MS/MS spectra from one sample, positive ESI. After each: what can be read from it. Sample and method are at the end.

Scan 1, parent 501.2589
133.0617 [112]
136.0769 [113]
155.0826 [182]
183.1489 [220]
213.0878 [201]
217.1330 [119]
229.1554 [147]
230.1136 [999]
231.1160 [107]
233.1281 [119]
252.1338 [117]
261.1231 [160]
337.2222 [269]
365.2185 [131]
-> Low-mass fragments fit 136.0769 C8H10NO+. Elutes at 4.8 min.

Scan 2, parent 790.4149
120.0821 [66] [C8H10N+]
155.0825 [92] [C7H11N2O2+]
217.1333 [64]
229.1547 [596]
230.1581 [77]
233.1293 [156] [C13H17N2O2+]
245.1280 [83]
261.1239 [210] [C14H17N2O3+]
286.1757 [258] [C8H24N5O6+]
383.2283 [999]
384.2318 [208]
408.1920 [96]
530.2969 [161] [C22H40N7O8+]
790.4151 [899] [C41H56N7O9+ precursor]
-> [M+H]+ of C41H55N7O9; probably CCC(C)C(NC(=O)C1CCCN1C(=O)CNC(=O)C1CCCN1C(=O)C(Cc1ccccc1)NC(=O)C1CCCN1C(=O)C(N)Cc1ccc(O)cc1)C(=O)O or a near isomer. Confidence 0.72. Elutes at 4.9 min.
Possible structures for C41H55N7O9 [M+H]+ (probability): CCC(C)C(NC(=O)C1CCCN1C(=O)CNC(=O)C1CCCN1C(=O)C(Cc1ccccc1)NC(=O)C1CCCN1C(=O)C(N)Cc1ccc(O)cc1)C(=O)O (0.72); not listed (0.28)

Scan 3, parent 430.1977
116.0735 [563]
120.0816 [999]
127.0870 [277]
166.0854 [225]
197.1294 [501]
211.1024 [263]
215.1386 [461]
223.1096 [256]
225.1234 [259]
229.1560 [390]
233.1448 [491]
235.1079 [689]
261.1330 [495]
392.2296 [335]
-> Low-mass fragments fit 120.0816 C8H10N+. Possible markers: 120.0816 (phenylalanine immonium). Elutes at 5.5 min.

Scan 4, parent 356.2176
98.0984 [121]
129.0674 [316] [C5H9N2O2+]
132.1029 [140] [C6H14NO2+]
154.1600 [861] [C10H20N+]
155.1636 [81]
169.1328 [63]
197.1285 [999] [C10H17N2O2+]
197.1657 [393] [C11H21N2O+]
198.1326 [115]
199.0871 [67]
211.1797 [239]
239.1776 [54] [C13H23N2O2+]
243.1703 [653] [C12H23N2O3+]
244.1719 [72]
-> Ion formula probably C17H30N3O5+. Confidence 0.66. Elutes at 5.6 min.

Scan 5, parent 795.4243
197.1288 [74] [C10H17N2O2+]
203.1033 [141] [C8H15N2O4+]
225.1235 [99]
230.1136 [999]
231.1167 [105]
329.1809 [79]
340.1496 [80]
354.1654 [379]
411.1865 [109]
439.2543 [278]
459.1848 [93]
467.2489 [423]
468.2513 [116]
566.3175 [134]
-> Ion C36H59N8O12+, likely [M+H]+ of C36H58N8O12; structure open. Confidence 0.79. Elutes at 5.8 min.
Possible structures for C36H58N8O12 [M+H]+ (probability): CCC(C)C(NC(=O)C(CCC(=O)O)NC(=O)C(CC(C)C)NC(=O)C1CCC(=O)N1)C(=O)NC(C(=O)N1CCCC1C(=O)NC(CC(N)=O)C(=O)O)C(C)C (in silico) (0.08); CCC(C)C(NC(=O)C1CCC(=O)N1)C(=O)NC(CCC(=O)O)C(=O)NC(C(=O)NC(C(=O)N1CCCC1C(=O)NC(CC(N)=O)C(=O)O)C(C)C)C(C)CC (in silico) (0.03); not listed (0.89)

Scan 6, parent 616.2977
120.0824 [215] [C8H10N+]
183.1506 [80] [C10H19N2O+]
229.1544 [999]
230.1581 [112]
-> Ion C30H42N5O9+, likely [M+H]+ of C30H41N5O9; structure open. Confidence 0.82. Elutes at 5.9 min.
Possible structures for C30H41N5O9 [M+H]+ (probability): CCC(C)C(NC(=O)C1CCCN1C(=O)C(Cc1ccccc1)NC(=O)C(CCC(=O)O)NC(=O)C1CCC(=O)N1)C(=O)O (in silico) (0.07); CC(C)CC(NC(=O)C1CCCN1C(=O)C(Cc1ccccc1)NC(=O)C(CCC(=O)O)NC(=O)C1CCC(=O)N1)C(=O)O (in silico) (0.04); not listed (0.89)

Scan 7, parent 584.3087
120.0819 [250] [C8H10N+]
181.0971 [128]
183.1506 [132] [C10H19N2O+]
197.1653 [87] [C11H21N2O+]
209.0929 [74] [C10H13N2O3+]
215.1392 [148]
217.1337 [89]
229.1545 [999]
230.1585 [154]
263.1396 [250] [C14H19N2O3+]
360.1933 [200] [C19H26N3O4+]
376.2268 [85]
468.1936 [83] [C23H26N5O6+]
581.2770 [73]
-> Ion formula probably C30H42N5O7+. Confidence 0.64. Elutes at 5.9 min.

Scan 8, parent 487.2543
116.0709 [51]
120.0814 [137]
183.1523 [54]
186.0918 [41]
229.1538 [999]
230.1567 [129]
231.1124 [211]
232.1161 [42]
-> Ion C25H35N4O6+, likely [M+H]+ of C25H34N4O6; structure open. Elutes at 5.9 min.

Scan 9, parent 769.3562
183.1525 [34]
212.1023 [91] [C7H15N3NaO3+]
229.1558 [362] [C11H21N2O3+]
230.1144 [52] [C9H16N3O4+]
230.1592 [50]
244.1263 [37] [C5H18N5O6+]
247.1124 [55]
440.2493 [57]
516.2084 [34] [C22H31N5NaO8+]
534.2191 [66] [C22H33N5NaO9+]
626.2917 [41] [C36H40N3O7+]
672.3006 [150] [C34H43N5NaO8+ loss of C5H7NO]
673.3055 [56]
769.3549 [999] [C39H50N6NaO9+ precursor]
-> Ion formula probably C39H50N6NaO9+. Another ion of the same compound would help confirm this. Confidence 0.57. Elutes at 6.0 min.

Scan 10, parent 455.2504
112.1154 [72]
153.1038 [509] [C8H13N2O+]
154.1074 [66]
156.1013 [111]
169.1337 [313] [C9H17N2O+]
181.0968 [218]
197.0935 [119] [C9H13N2O3+]
197.1284 [285] [C10H17N2O2+]
211.1044 [67] [C5H15N4O5+]
213.1225 [96]
215.1409 [999] [C10H19N2O3+]
216.1381 [118]
225.0904 [84]
298.1732 [186]
-> Ion formula probably C21H35N4O7+. Confidence 0.66. Elutes at 6.1 min.

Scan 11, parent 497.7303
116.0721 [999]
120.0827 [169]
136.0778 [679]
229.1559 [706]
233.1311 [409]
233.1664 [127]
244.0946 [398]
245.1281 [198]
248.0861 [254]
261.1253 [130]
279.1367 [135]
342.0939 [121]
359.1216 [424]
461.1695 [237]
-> Low-mass fragments fit 116.0721 C5H10NO2+. Elutes at 6.2 min.

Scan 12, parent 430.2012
136.0796 [62] [C5H14NOS+]
137.0700 [59]
170.0591 [128] [C8H10O4+•]
174.0581 [776]
175.0648 [97]
183.1488 [103]
185.0909 [56]
202.0531 [198]
229.1121 [67]
229.1548 [999] [C11H21N2O3+]
230.1595 [171]
235.0920 [57] [C12H15N2OS+]
249.1574 [54]
268.1328 [73] [C9H22N3O4S+]
-> Ion formula probably C19H32N3O6S+. Class: Carboxylic acids and derivatives. Confidence 0.74. Elutes at 6.3 min.

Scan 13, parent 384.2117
140.1504 [79]
142.0856 [103]
146.0888 [75]
160.0085 [83]
163.0883 [87] [C9H11N2O+]
176.0836 [96] [C9H10N3O+]
211.0908 [73]
211.1448 [110] [C11H19N2O2+]
215.1401 [999] [C10H19N2O3+]
224.1077 [145] [C15H14NO+]
239.0964 [80]
250.1150 [85]
267.1381 [305] [C16H17N3O+•]
285.2216 [83]
-> Ion C18H30N3O6+, likely [M+H]+ of C18H29N3O6; structure open. A better scan would help confirm this. Confidence 0.92. Elutes at 6.4 min.

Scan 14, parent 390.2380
120.0817 [159] [C8H10N+]
130.0669 [43] [C9H8N+]
132.0819 [408] [C9H10N+]
143.0871 [45] [C11H11+]
188.1439 [999] [C13H18N+]
189.1471 [145]
231.1496 [194] [C14H19N2O+]
245.1644 [175]
273.1570 [51]
277.1539 [371]
278.1555 [68]
-> Ion formula probably C21H32N3O4+. Confidence 0.78. Elutes at 6.6 min.

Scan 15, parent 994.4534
233.1273 [250]
244.0905 [105]
261.1227 [606] [C10H13N8O+]
359.1200 [191]
376.1856 [999]
377.1925 [159]
489.2717 [100]
506.1878 [230]
591.2745 [179]
592.2793 [94]
619.2706 [563]
620.2805 [171]
879.3848 [160] [C43H55N6O14+]
994.4501 [180] [C47H64N9O15+ precursor]
-> Ion formula probably C47H64N9O15+. Confidence 0.61. Elutes at 6.7 min.

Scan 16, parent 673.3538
120.0819 [71] [C8H10N+]
133.0893 [82] [C9H11N+•]
211.1454 [92] [C11H19N2O2+]
229.1549 [195]
244.1288 [71] [C8H19N3NaO4+]
245.1150 [187]
246.1219 [62]
402.2347 [67]
462.2308 [74]
545.2968 [157]
546.2897 [104] [C25H41N5NaO7+]
628.3302 [156]
656.3324 [93] [C31H47N5NaO9+ loss of NH3]
673.3552 [999] [C31H50N6NaO9+ precursor]
-> Ion C31H50N6NaO9+, likely [M+Na]+ of C31H50N6O9; structure open. A better scan would help confirm this. Confidence 0.72. Elutes at 6.8 min.

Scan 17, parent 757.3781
199.1083 [256] [C9H15N2O3+]
227.1028 [539]
229.1176 [122] [C8H15N5O3+•]
229.1534 [48]
244.1283 [72]
247.0742 [48]
247.1283 [60]
267.1342 [462]
268.1371 [50]
326.1719 [80] [C15H24N3O5+]
344.1810 [999]
345.1833 [218]
414.2009 [67]
490.1591 [47] [C21H24N5O9+]
-> Ion formula probably C37H53N6O11+. Confidence 0.78. Elutes at 6.8 min.

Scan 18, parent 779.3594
183.1493 [46]
212.1038 [40] [C9H14N3O3+]
227.1000 [49] [C5H15N4O6+]
229.1546 [131]
244.1313 [223]
245.1185 [45] [C15H17O3+]
511.2135 [41]
551.2551 [50]
610.2819 [71]
634.2906 [41]
680.2907 [451] [C32H43N5NaO10+ loss of C5H9NO]
681.2966 [170]
682.2999 [37]
779.3589 [999] [C37H52N6NaO11+ precursor]
-> Ion formula probably C37H52N6NaO11+. Another ion of the same compound would help confirm this. Confidence 0.59. Elutes at 6.9 min.

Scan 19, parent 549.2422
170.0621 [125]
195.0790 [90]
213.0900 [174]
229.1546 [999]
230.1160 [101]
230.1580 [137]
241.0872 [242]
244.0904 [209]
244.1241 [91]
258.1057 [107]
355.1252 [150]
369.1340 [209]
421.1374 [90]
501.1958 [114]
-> No confident match or formula. Elutes at 6.9 min.

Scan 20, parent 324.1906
115.0572 [47]
137.0683 [86]
150.0824 [45]
151.1220 [115]
167.1191 [54] [C9H15N2O+]
178.0663 [60] [C13H8N+]
179.1193 [999] [C10H15N2O+]
184.0924 [79]
206.0528 [56]
207.1163 [392]
208.1201 [86]
244.1333 [48] [C15H18NO2+ loss of CH8N2O2]
291.1408 [48]
324.1921 [260] [C16H26N3O4+ precursor]
-> Ion C16H26N3O4+, likely [M+H]+ of C16H25N3O4; structure open. Class: Carboxylic acids and derivatives. A better scan would help confirm this. Confidence 0.83. Elutes at 6.9 min.

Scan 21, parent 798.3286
116.0747 [44]
229.1534 [99] [C9H22N2NaO3+]
230.1178 [39]
388.1484 [37]
441.1738 [102]
459.1836 [649]
460.1895 [142]
461.1940 [40]
528.2123 [51]
556.2023 [52]
574.2139 [114]
575.2197 [60]
711.2972 [33] [C32H44N6NaO11+ loss of C3H5NO2]
798.3297 [999] [C35H49N7NaO13+ precursor]
-> Ion C35H49N7NaO13+, likely [M+Na]+ of C35H49N7O13; structure open. Another ion of the same compound would help confirm this. Confidence 0.85. Elutes at 7.1 min.

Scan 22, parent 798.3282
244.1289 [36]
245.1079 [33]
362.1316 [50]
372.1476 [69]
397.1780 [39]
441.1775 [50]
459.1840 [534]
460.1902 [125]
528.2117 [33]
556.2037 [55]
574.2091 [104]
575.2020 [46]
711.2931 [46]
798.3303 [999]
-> Ion C35H49N7NaO13+, likely [M+Na]+ of C35H49N7O13; structure open. Class: Polypeptides. Another ion of the same compound would help confirm this. Confidence 0.89. Elutes at 7.1 min.

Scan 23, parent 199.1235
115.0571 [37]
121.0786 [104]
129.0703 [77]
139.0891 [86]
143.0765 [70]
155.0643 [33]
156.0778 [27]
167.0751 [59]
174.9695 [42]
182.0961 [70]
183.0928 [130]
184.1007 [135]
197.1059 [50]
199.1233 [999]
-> Composition C13H15N2+; not identified further. A better scan would help confirm this. Elutes at 7.1 min.

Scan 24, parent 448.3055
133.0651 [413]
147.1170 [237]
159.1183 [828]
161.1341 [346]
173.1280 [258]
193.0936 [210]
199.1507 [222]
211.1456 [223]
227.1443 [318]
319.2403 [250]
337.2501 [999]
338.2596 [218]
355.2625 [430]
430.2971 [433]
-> Composition C26H42NO5+; not identified further. A better scan would help confirm this. Elutes at 7.5 min.

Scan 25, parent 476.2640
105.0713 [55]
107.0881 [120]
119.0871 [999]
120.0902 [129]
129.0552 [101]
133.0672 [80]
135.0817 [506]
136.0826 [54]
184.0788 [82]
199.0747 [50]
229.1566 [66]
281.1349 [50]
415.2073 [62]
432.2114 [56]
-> Low-mass fragments fit 135.0817 C9H11O+, 119.0871 C9H11+, 105.0713 C8H9+. Elutes at 7.6 min.

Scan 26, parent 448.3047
137.0958 [103]
159.1194 [132]
161.0968 [113] [C11H13O+]
161.1323 [118]
175.1121 [198] [C12H15O+]
201.1313 [102]
215.1419 [121]
215.1773 [111]
227.1438 [111] [C16H19O+]
229.1599 [137] [C16H21O+]
337.2520 [322]
338.2553 [125]
355.2632 [999] [C24H35O2+ loss of C2H7NO3]
356.2654 [250]
-> Composition C26H42NO5+; not identified further. A better scan would help confirm this. Confidence 0.95. Elutes at 7.7 min.

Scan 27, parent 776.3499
136.0768 [200] [C8H10NO+]
159.0791 [151] [C9H9N3+•]
197.1277 [159] [C8H15N5O+•]
203.1036 [999] [C8H15N2O4+]
204.1027 [80] [C12H14NO2+]
225.1231 [151]
229.1529 [122]
340.1510 [128]
366.1634 [119]
383.1939 [165]
411.1866 [708]
412.1896 [124]
546.2549 [72]
574.2519 [100]
-> Ion C35H50N7O13+, likely [M+H]+ of C35H49N7O13; structure open. Class: Polypeptides. Confidence 0.86. Elutes at 7.7 min.

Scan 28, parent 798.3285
229.1532 [42] [C9H22N2NaO3+]
433.1751 [40]
459.1832 [312]
460.1738 [43]
460.2112 [35]
528.2133 [41]
529.1961 [52]
556.2026 [46]
557.1897 [43]
574.2119 [140]
575.2040 [42]
711.3008 [43]
780.3231 [42] [C35H47N7NaO12+ loss of H2O]
798.3273 [999] [C35H49N7NaO13+ precursor]
-> Ion formula probably C35H49N7NaO13+. Another ion of the same compound would help confirm this. Confidence 0.72. Elutes at 7.8 min.

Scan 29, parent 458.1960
110.0750 [62]
112.1229 [44]
140.0680 [60]
154.0508 [70] [C7H8NO3+]
171.1339 [48]
183.1511 [130] [C10H19N2O+]
184.0725 [47] [C7H10N3O3+]
193.0916 [49] [C8H17O3S+]
202.0509 [57]
207.1115 [94]
212.0758 [70] [C10H14NO2S+]
229.1548 [999] [C11H21N2O3+]
230.1565 [281]
447.1620 [51]
-> Ion formula probably C20H32N3O7S+. Confidence 0.60. Elutes at 8.1 min.

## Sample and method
Species: Cutibacterium acnes
Instrument: maXis
Study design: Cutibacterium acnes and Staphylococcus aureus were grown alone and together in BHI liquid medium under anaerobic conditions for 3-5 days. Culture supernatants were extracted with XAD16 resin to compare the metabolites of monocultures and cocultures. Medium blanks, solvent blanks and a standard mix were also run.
This injection: method: C18 reversed phase, ESI positive, maXis Q-TOF; medium: BHI liquid medium; strain: KPA171202; treatment: monoculture; material: culture supernatant XAD16 extract; setting: anaerobic culture
Data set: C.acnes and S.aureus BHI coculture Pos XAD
